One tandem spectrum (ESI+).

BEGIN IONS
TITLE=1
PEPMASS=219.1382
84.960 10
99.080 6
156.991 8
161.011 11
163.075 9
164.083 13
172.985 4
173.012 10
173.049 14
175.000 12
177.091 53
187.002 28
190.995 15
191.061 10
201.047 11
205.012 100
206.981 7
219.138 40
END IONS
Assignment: Tentative composition C14H19O2+. Possibly formed in the source. Some main peaks are unassigned, so the spectrum may be mixed. The spectrum may be mixed. Observed at 510 s. Collision energy 32.

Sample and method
Organism or sample type: Homo sapiens
MS platform: Thermo Q Exactive HF-X Orbitrap
Preparation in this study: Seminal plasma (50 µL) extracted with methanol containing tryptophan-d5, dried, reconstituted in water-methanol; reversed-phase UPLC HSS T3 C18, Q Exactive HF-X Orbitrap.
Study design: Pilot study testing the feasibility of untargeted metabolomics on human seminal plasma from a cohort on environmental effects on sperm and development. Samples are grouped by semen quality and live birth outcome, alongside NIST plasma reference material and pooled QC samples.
Material: NIST SRM 1950 blood plasma
Run type: standard
Run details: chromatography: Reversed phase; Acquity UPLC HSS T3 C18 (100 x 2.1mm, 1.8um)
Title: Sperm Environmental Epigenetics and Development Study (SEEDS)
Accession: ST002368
